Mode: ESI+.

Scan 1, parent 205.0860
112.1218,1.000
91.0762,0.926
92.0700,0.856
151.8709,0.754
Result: Best ion formula, uncertain: C12H13O3+. RT = 4354 s

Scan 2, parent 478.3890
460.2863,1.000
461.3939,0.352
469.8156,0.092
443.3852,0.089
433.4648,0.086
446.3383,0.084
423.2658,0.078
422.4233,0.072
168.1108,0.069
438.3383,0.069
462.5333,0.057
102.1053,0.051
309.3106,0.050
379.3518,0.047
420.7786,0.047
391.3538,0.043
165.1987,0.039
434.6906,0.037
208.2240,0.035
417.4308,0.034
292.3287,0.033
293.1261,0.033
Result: Best ion formula, uncertain: C29H52NO4+. Some main peaks are unassigned, so the spectrum may be mixed. RT = 4457 s

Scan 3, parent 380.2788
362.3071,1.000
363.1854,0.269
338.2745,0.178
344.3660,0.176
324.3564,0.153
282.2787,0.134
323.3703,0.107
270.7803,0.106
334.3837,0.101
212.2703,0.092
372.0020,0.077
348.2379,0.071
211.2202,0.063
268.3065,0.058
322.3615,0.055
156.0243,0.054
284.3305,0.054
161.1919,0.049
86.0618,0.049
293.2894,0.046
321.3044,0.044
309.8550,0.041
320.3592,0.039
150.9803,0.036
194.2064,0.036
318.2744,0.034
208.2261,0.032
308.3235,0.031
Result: Best ion formula, uncertain: C22H38NO4+. Some main peaks are unassigned, so the spectrum may be mixed. RT = 4493 s

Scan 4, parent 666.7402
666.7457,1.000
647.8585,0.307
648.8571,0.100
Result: Reads as inorganic or metal-containing ion. This scan alone may not settle the call. Confidence 0.78. RT = 4529 s

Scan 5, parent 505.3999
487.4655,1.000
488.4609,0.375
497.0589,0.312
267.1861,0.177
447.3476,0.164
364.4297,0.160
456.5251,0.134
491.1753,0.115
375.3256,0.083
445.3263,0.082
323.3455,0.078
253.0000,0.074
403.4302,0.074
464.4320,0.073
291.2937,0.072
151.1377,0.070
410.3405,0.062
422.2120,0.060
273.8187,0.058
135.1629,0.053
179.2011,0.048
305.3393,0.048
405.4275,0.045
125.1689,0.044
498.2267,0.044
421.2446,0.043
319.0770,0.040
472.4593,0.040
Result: Best ion formula, uncertain: C30H53N2O4+. This scan alone may not settle the call. Some main peaks are unassigned, so the spectrum may be mixed. RT = 4433 s

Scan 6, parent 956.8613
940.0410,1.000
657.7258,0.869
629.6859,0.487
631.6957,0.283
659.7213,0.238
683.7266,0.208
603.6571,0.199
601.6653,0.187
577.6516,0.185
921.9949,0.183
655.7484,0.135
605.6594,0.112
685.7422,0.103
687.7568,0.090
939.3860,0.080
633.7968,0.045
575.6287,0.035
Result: Best ion formula, uncertain: C61H114NO6+. RT = 4375 s

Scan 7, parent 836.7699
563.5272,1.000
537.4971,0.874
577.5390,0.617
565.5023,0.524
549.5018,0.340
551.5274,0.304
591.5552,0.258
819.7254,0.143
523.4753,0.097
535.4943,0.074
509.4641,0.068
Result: Best ion formula, uncertain: C52H102NO6+. This scan alone may not settle the call. RT = 4300 s

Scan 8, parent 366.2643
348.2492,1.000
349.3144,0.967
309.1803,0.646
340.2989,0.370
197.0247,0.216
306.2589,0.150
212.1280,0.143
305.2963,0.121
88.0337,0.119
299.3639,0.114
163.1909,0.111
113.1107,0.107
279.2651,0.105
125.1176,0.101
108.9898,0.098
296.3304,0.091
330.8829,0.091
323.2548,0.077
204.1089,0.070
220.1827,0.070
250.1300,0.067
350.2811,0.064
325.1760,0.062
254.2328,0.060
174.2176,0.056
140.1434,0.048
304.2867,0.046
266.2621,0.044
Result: Fragment formulas: 212.1280 C11H18NO3+, 140.1434 C9H18N+. Best ion formula, uncertain: C21H36NO4+. Some main peaks are unassigned, so the spectrum may be mixed. RT = 4356 s

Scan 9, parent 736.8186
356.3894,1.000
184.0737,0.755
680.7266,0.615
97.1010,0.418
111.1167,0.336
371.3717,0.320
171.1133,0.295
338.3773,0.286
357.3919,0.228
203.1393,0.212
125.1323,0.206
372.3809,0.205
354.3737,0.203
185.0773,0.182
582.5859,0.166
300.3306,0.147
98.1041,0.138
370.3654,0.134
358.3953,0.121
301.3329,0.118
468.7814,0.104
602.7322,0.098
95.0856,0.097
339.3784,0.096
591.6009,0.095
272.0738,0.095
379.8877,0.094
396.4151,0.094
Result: Low-mass fragments fit 171.1133 C8H15N2O2+, 111.1167 C8H15+, 97.1010 C7H13+. RT = 4378 s

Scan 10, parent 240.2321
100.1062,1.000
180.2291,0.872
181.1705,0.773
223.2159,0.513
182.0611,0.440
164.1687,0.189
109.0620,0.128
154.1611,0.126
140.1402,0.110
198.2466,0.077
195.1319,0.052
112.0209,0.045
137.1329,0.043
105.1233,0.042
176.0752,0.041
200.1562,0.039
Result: Best ion formula, uncertain: C15H30NO+. This scan alone may not settle the call. Some main peaks are unassigned, so the spectrum may be mixed. RT = 4607 s

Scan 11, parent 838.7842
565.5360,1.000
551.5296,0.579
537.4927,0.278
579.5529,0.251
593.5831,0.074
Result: Composition C52H104NO6+; not identified further. RT = 4343 s

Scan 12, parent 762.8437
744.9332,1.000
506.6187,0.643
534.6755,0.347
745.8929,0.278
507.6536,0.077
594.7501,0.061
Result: Best ion formula, uncertain: C52H108NO+. This scan alone may not settle the call. RT = 4374 s

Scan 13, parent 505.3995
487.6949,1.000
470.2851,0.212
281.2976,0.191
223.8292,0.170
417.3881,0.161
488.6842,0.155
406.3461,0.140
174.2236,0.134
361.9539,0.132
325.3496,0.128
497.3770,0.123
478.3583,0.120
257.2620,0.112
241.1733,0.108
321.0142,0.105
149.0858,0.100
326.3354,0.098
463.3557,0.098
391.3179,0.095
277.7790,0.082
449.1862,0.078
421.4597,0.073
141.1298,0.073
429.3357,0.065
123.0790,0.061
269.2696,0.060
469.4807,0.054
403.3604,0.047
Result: Best ion formula, uncertain: C30H53N2O4+. This scan alone may not settle the call. Some main peaks are unassigned, so the spectrum may be mixed. RT = 4366 s

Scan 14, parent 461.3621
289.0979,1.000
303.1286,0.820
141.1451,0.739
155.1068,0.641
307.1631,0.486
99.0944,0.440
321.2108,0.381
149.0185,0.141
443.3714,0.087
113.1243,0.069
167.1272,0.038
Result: Composition C29H49O4+; not identified further. This scan alone may not settle the call. Some main peaks are unassigned, so the spectrum may be mixed. RT = 4544 s

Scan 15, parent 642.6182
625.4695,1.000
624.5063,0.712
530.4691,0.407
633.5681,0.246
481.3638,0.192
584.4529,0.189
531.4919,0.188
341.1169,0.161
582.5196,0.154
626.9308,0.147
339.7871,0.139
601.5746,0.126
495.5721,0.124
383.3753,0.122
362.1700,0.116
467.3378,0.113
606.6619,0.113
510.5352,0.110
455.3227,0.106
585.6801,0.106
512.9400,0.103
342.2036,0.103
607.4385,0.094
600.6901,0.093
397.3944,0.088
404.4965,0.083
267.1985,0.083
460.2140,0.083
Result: Best ion formula, uncertain: C43H80NO2+. RT = 4456 s

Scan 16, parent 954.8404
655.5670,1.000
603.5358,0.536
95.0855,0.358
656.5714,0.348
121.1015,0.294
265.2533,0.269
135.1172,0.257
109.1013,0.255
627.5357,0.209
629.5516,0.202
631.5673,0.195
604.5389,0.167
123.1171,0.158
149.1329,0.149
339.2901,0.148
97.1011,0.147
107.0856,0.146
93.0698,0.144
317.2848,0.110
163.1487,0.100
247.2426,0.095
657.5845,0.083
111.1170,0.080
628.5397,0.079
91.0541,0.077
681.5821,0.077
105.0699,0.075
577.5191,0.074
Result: Best ion formula, uncertain: C61H110NO6+. RT = 4340 s

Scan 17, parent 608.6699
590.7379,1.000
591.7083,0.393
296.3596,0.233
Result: Best ion formula, uncertain: C41H86NO+. RT = 4414 s

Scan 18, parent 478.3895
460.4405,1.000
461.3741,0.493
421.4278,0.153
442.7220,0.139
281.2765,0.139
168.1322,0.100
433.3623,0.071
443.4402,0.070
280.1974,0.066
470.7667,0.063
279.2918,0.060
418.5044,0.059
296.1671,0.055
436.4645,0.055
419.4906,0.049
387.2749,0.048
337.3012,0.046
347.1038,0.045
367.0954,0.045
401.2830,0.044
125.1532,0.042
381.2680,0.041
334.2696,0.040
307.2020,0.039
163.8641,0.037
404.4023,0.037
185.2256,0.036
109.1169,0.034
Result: Best ion formula, uncertain: C29H52NO4+. This scan alone may not settle the call. Some main peaks are unassigned, so the spectrum may be mixed. RT = 4519 s

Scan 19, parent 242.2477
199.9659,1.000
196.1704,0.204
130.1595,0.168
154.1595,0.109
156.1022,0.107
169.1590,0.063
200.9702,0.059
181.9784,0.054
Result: Low-mass fragments fit 169.1590 C11H21O+, 154.1595 C10H20N+, 130.1595 C8H20N+. RT = 4599 s

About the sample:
Source: Homo sapiens
MS platform: LTQ Orbitrap Velos
Preparation in this study: MPLEx chloroform/methanol extraction, lipid (organic) phase analysed by LC-MS/MS on LTQ Orbitrap Velos, HSS T3 column, positive mode.
Study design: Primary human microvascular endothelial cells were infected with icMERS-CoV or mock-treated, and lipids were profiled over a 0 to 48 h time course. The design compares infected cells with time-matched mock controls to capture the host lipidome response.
Sample: method: lipidomics, positive mode, HSS T3 column, LTQ Orbitrap Velos; time: 0 h; material: primary human microvascular endothelial cells; treatment: mock infection; extract: MPLEx chloroform phase (lipids)
Study: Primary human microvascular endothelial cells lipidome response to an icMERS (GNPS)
